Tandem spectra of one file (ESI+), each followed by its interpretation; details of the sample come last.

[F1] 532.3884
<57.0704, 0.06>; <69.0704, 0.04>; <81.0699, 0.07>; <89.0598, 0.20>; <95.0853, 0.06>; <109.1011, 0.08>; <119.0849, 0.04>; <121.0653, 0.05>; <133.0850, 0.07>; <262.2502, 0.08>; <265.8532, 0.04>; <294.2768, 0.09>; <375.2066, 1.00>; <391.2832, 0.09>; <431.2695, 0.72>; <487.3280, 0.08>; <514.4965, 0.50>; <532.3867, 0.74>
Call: Fragments with one fitting formula: 109.1011 C8H13+, 95.0853 C7H11+, 89.0598 C4H9O2+, 81.0699 C6H9+. Elutes at 1406 s.

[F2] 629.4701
<70.0655, 0.31> = C4H8N+; <114.0546, 0.08> = C5H8NO2+; <115.0863, 1.00> = C5H11N2O+; <116.0705, 0.08> = C5H10NO2+; <131.0811, 0.17> = C5H11N2O2+; <267.2049, 0.08>; <277.1893, 0.09>; <295.2003, 0.34> = C16H27N2O3+; <296.1851, 0.05> = C16H26NO4+; <313.2101, 0.18>; <377.3139, 0.17>; <378.2986, 0.06> = C23H40NO3+; <395.3257, 0.13> = C23H43N2O3+; <472.3036, 0.09>; <528.3667, 0.11>; <573.3916, 0.08>; <577.4553, 0.56>; <595.4631, 0.08>
Call: Best ion formula, uncertain: C34H65N2O8+. Elutes at 1408 s.

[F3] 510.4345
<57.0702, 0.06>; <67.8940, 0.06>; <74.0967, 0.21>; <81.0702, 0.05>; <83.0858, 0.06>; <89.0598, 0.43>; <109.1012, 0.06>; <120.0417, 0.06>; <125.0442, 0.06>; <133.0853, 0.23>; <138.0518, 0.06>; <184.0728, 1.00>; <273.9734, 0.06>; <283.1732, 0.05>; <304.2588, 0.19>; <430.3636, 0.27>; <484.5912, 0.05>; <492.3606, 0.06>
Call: Fragments with one fitting formula: 133.0853 C6H13O3+, 109.1012 C8H13+, 89.0598 C4H9O2+, 83.0858 C6H11+, 81.0702 C6H9+, 74.0967 C4H12N+, 57.0702 C4H9+. Elutes at 1408 s.

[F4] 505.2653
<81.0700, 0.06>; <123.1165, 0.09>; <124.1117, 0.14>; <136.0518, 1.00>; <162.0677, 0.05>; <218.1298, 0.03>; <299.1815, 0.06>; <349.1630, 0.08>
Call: Ranked ion formulas (unconfirmed): C23H42N2O8P+, score 0.09. Fragments with one fitting formula: 124.1117 C8H14N+, 123.1165 C9H15+, 81.0700 C6H9+. Elutes at 1410 s.

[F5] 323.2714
<57.0704, 0.08> = C4H9+; <71.0857, 0.06> = C5H11+; <81.0699, 0.09> = C6H9+; <93.0699, 0.06> = C7H9+; <135.1163, 0.18> = C10H15+; <147.1163, 0.25> = C11H15+; <149.1319, 0.15> = C11H17+; <159.1160, 0.22> = C12H15+; <161.1317, 0.23> = C12H17+; <173.1316, 0.08> = C13H17+; <175.1473, 0.15> = C13H19+; <187.1477, 0.08> = C14H19+; <189.1633, 0.15> = C14H21+; <199.1481, 0.08> = C15H19+; <213.1629, 0.20> = C16H21+; <258.8418, 0.07>; <276.8538, 0.21>; <323.2716, 1.00> = C24H35+ (precursor)
Call: Best ion formula, uncertain: C24H35+. Elutes at 1410 s.

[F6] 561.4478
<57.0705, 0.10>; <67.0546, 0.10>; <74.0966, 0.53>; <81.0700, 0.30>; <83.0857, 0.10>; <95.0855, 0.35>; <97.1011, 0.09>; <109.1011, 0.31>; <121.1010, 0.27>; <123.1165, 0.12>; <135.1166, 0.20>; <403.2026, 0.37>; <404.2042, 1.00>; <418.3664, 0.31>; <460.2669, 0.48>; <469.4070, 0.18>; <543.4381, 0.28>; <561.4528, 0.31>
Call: Best ion formula, uncertain: C35H61O5+. Elutes at 1411 s.

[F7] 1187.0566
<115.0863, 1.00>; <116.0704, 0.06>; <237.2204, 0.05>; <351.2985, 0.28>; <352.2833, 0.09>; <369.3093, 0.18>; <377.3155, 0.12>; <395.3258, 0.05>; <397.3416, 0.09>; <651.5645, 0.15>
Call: Fragments with one fitting formula: 116.0704 C5H10NO2+, 115.0863 C5H11N2O+. Elutes at 1411 s.

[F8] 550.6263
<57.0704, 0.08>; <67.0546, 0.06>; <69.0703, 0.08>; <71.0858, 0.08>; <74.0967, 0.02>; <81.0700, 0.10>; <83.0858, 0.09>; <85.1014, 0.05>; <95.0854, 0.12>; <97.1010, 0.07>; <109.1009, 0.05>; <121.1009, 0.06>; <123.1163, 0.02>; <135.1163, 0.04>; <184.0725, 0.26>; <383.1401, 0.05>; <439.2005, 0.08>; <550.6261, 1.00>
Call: Fragments with one fitting formula: 135.1163 C10H15+, 123.1163 C9H15+, 121.1009 C9H13+, 109.1009 C8H13+, 97.1010 C7H13+, 95.0854 C7H11+, 85.1014 C6H13+, 83.0858 C6H11+, 81.0700 C6H9+, 74.0967 C4H12N+, 71.0858 C5H11+, 69.0703 C5H9+, 67.0546 C5H7+. Elutes at 1411 s.

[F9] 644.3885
<74.0967, 0.10> = C4H12N+; <86.0965, 0.05> = C5H12N+; <184.0725, 1.00>; <501.4828, 0.11>
Call: Best ion formula, uncertain: C31H60NNaO9P+. Another ion of the same compound would help confirm this. Elutes at 1413 s.

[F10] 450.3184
<57.0704, 0.09> = C4H9+; <62.9886, 0.05>; <71.0859, 0.13> = C5H11+; <71.8828, 0.06>; <74.0967, 1.00> = C4H12N+; <85.1014, 0.06> = C6H13+; <113.0960, 0.24> = C7H13O+; <216.0771, 0.06>; <251.9701, 0.07>; <375.8102, 0.07>; <432.3823, 0.21>
Call: Best ion formula, uncertain: C26H44NO5+. Elutes at 1417 s.

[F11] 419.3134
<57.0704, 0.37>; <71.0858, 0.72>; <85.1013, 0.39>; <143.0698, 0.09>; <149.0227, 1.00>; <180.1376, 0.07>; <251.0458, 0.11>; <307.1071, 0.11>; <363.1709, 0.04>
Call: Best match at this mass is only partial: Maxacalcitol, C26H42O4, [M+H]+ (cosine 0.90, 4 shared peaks). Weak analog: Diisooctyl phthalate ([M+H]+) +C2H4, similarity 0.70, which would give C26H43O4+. Ranked ion formulas (unconfirmed): C26H43O4+, score 0.81. Under C26H43O4+: assigned ions: 149.0227 C8H5O3+, 143.0698 C7H11O3+, 85.1013 C6H13+, 71.0858 C5H11+, 57.0704 C4H9+. Elutes at 1422 s.

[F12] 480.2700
<67.8946, 0.03>; <74.0968, 0.18> = C4H12N+; <81.0701, 0.15> = C6H9+; <83.0857, 0.08> = C6H11+; <89.0596, 0.04> = C4H9O2+; <95.0855, 0.09> = C7H11+; <97.1011, 0.08> = C7H13+; <109.1011, 0.04>; <121.1006, 0.03>; <123.1164, 0.04> = C9H15+; <135.1162, 0.03>; <339.2512, 1.00> = C20H35O4+
Call: C22H43NO8P+; most likely C22H42NO8P as [M+H]+. No structure assigned. Likely class: Glycerophospholipids. Elutes at 1422 s.
Ranked candidates for C22H42NO8P [M+H]+: 5% CCCCCCC=CCCCCCCCC(=O)OCC(COP(=O)(O)OCCN)OC=O (in silico); 5% CCCCCCC=CCCCCCCCC(=O)OC(COC=O)COP(=O)(O)OCCN (in silico); 90% none of these

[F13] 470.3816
<79.0544, 0.06> = C6H7+; <81.0699, 0.07> = C6H9+; <94.0652, 0.36> = C6H8N+; <95.0856, 0.07> = C7H11+; <108.0807, 0.17> = C7H10N+; <121.1012, 0.07> = C9H13+; <138.1271, 0.17> = C9H16N+; <150.1260, 0.07>; <151.1349, 0.43>; <168.1374, 0.13> = C10H18NO+; <178.1215, 0.07> = C11H16NO+; <180.1375, 0.80> = C11H18NO+; <196.1324, 0.22> = C11H18NO2+; <198.1483, 0.07> = C11H20NO2+; <214.1427, 0.47> = C11H20NO3+; <256.2628, 0.15> = C16H34NO+; <418.3665, 1.00>; <436.3769, 0.23>
Call: Best ion formula, uncertain: C27H52NO5+. Elutes at 1426 s.

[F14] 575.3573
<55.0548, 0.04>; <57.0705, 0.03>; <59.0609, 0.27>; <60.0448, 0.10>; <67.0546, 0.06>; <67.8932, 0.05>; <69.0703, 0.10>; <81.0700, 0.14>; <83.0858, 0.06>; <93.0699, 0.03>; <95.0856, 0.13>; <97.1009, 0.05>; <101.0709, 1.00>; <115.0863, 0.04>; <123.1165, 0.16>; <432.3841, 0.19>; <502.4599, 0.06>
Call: Fragments with one fitting formula: 123.1165 C9H15+, 101.0709 C4H9N2O+, 95.0856 C7H11+, 83.0858 C6H11+, 81.0700 C6H9+, 67.0546 C5H7+, 60.0448 C2H6NO+. Elutes at 1426 s.

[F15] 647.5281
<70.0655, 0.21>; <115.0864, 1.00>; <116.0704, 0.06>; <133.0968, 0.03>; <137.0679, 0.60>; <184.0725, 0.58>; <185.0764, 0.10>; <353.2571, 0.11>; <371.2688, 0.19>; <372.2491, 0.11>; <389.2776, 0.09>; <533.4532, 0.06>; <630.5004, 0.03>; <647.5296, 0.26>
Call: Fragments with one fitting formula: 116.0704 C5H10NO2+, 115.0864 C5H11N2O+, 70.0655 C4H8N+. Elutes at 1427 s.

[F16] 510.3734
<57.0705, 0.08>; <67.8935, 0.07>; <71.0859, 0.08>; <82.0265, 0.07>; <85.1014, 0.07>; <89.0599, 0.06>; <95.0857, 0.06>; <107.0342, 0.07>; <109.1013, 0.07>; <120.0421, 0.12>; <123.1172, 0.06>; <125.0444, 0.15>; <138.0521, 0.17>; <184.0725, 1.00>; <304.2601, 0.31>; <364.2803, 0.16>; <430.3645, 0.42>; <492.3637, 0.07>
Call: Ranked ion formulas (unconfirmed): C27H53NNaO6+, score 0.21. Fragments with one fitting formula: 109.1013 C8H13+, 95.0857 C7H11+, 89.0599 C4H9O2+, 85.1014 C6H13+, 71.0859 C5H11+. Elutes at 1439 s.

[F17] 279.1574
<57.0704, 0.19> = C4H9+; <59.0497, 0.07> = C3H7O+; <67.0546, 0.06> = C5H7+; <69.0703, 0.21> = C5H9+; <71.0859, 0.06> = C5H11+; <81.0701, 0.17> = C6H9+; <83.0857, 0.21> = C6H11+; <95.0855, 0.21> = C7H11+; <97.1012, 0.19> = C7H13+; <109.1009, 0.15> = C8H13+; <111.1167, 0.09> = C8H15+; <121.1007, 0.13> = C9H13+; <123.1164, 0.08> = C9H15+; <135.1163, 0.15> = C10H15+; <149.0227, 1.00> = C8H5O3+; <149.1316, 0.09> = C11H17+; <163.1471, 0.07> = C12H19+; <261.2564, 0.22>
Call: C16H23O4+; most likely C16H22O4 as [M+H]+. No structure assigned. Likely class: Benzene and substituted derivatives. Elutes at 1440 s.
Ranked candidates for C16H22O4 [M+H]+: 30% Dibutyl phthalate, CCCCOC(=O)c1ccccc1C(=O)OCCCC; 6% Diisobutyl phthalate, CC(C)COC(=O)c1ccccc1C(=O)OCC(C)C; 64% none of these

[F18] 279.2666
<57.0704, 0.16> = C4H9+; <59.0497, 0.06> = C3H7O+; <67.0547, 0.06> = C5H7+; <69.0702, 0.16> = C5H9+; <81.0700, 0.18> = C6H9+; <83.0857, 0.20> = C6H11+; <95.0855, 0.21> = C7H11+; <97.1011, 0.19> = C7H13+; <109.1010, 0.13> = C8H13+; <111.1166, 0.12> = C8H15+; <121.1008, 0.13> = C9H13+; <123.1165, 0.08> = C9H15+; <135.1162, 0.15> = C10H15+; <149.0227, 1.00>; <149.1318, 0.10> = C11H17+; <163.1472, 0.07> = C12H19+; <261.2564, 0.23> = C19H33+ (loss of H2O); <279.2668, 0.37> = C19H35O+ (precursor)
Call: The ion is C19H35O+. Elutes at 1440 s.

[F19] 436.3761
<168.1375, 0.21> = C10H18NO+; <180.1375, 1.00> = C11H18NO+; <198.1479, 0.10> = C11H20NO2+; <418.3660, 0.23> = C27H48NO2+ (loss of H2O)
Call: Best ion formula, uncertain: C27H50NO3+. Elutes at 1440 s.

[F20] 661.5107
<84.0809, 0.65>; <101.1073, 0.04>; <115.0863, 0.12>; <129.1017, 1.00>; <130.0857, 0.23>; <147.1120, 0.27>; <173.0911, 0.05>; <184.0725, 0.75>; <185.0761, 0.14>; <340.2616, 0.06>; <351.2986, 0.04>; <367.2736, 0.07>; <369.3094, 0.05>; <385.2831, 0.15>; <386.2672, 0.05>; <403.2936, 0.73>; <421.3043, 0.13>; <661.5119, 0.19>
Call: Fragments with one fitting formula: 147.1120 C6H15N2O2+, 130.0857 C6H12NO2+, 129.1017 C6H13N2O+, 115.0863 C5H11N2O+, 84.0809 C5H10N+. Elutes at 1441 s.

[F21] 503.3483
<67.0545, 0.10> = C5H7+; <72.0446, 0.12> = C3H6NO+; <81.0701, 0.14> = C6H9+; <95.0856, 0.13> = C7H11+; <109.1010, 0.10> = C8H13+; <131.0634, 0.10> = C5H11N2S+; <132.0467, 0.12> = C5H10NOS+; <149.0736, 0.91> = C5H13N2OS+; <167.0548, 0.19>; <195.0986, 0.10>; <225.2198, 0.21>; <254.2464, 0.10> = C16H32NO+; <261.1251, 0.19>; <296.2568, 1.00> = C18H34NO2+; <299.0602, 0.39>; <344.9737, 0.12>; <373.2867, 0.19> = C20H41N2O2S+; <485.3388, 0.46> = C26H49N2O4S+ (loss of H2O)
Call: Best ion formula, uncertain: C26H51N2O5S+. Elutes at 1442 s.

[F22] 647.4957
<70.0655, 0.20> = C4H8N+; <115.0863, 1.00> = C5H11N2O+; <116.0703, 0.08> = C5H10NO2+; <133.0965, 0.04>; <137.0677, 0.03>; <159.0756, 0.04> = C6H11N2O3+; <184.0725, 0.17> = C9H12O4+•; <353.2566, 0.09>; <371.2675, 0.22> = C23H35N2O2+; <372.2516, 0.13> = C23H34NO3+; <389.2778, 0.10> = C23H37N2O3+; <647.5023, 0.04> = C38H67N2O6+ (precursor)
Call: Best ion formula, uncertain: C38H67N2O6+. Elutes at 1442 s.

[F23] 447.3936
<57.0704, 0.60> = C4H9+; <71.0858, 0.59> = C5H11+; <82.9894, 1.00> = H4O3P+; <85.1013, 0.40> = C6H13+; <95.0855, 0.05> = C7H11+; <109.1010, 0.04>; <149.0228, 0.19>
Call: C26H56O3P+; most likely C26H55O3P as [M+H]+. No structure assigned. Elutes at 1443 s.
Ranked candidates for C26H55O3P [M+H]+: 30% ditridecyl hydrogen phosphite, CCCCCCCCCCCCCOP(O)OCCCCCCCCCCCCC; 7% bis(11-methyldodecyl) hydrogen phosphite, CC(C)CCCCCCCCCCOP(O)OCCCCCCCCCCC(C)C; 4% octyl bis(3,5,5-trimethylhexyl) phosphite, CCCCCCCCOP(OCCC(C)CC(C)(C)C)OCCC(C)CC(C)(C)C; 4% decyl dioctyl phosphite, CCCCCCCCCCOP(OCCCCCCCC)OCCCCCCCC; 3% CC(C)CCCCCCCOP(OCCCCCC(C)C)OCCCCCC(C)C (in silico); 52% none of these

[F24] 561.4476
<57.0703, 0.26> = C4H9+; <67.0546, 0.28> = C5H7+; <69.0704, 0.36> = C5H9+; <81.0701, 0.59> = C6H9+; <83.0855, 0.28> = C6H11+; <93.0697, 0.19> = C7H9+; <95.0856, 0.63> = C7H11+; <97.1010, 0.30> = C7H13+; <109.1010, 0.46> = C8H13+; <121.1008, 0.30> = C9H13+; <123.1161, 0.37> = C9H15+; <135.1159, 0.24> = C10H15+; <147.1160, 0.26> = C11H15+; <149.1319, 0.21> = C11H17+; <418.3663, 1.00>; <436.3763, 0.32>; <469.4040, 0.20> = C32H53O2+ (loss of C3H8O3); <543.4411, 0.24> = C35H59O4+ (loss of H2O)
Call: The ion is C35H61O5+. Likely class: Glycerolipids. Elutes at 1444 s.

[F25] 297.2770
<57.0704, 0.99> = C4H9+; <69.0702, 0.72> = C5H9+; <71.0858, 1.00> = C5H11+; <81.0700, 0.56> = C6H9+; <83.0857, 0.80> = C6H11+; <85.1013, 0.68> = C6H13+; <95.0855, 0.69> = C7H11+; <97.1012, 0.73> = C7H13+; <107.0853, 0.33> = C8H11+; <109.1010, 0.40> = C8H13+; <111.1168, 0.36> = C8H15+; <121.1009, 0.47> = C9H13+; <125.0956, 0.34> = C8H13O+; <135.1163, 0.72> = C10H15+; <139.1112, 0.34> = C9H15O+; <149.1319, 0.53> = C11H17+; <163.1474, 0.39> = C12H19+; <261.2563, 0.47> = C19H33+ (loss of 2 H2O)
Call: Tentatively the lipid FA 18:1 methyl ester (C19H36O2, [M+H]+). Elutes at 1445 s.

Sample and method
Sample origin: Polaribacter porphyrae
MS platform: Q Exactive Plus
Preparation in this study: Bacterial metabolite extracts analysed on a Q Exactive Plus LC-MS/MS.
Material: bacterial metabolite extract
Setting: Wadden Sea isolate
Project: microbeMASST submission MPI Bremen
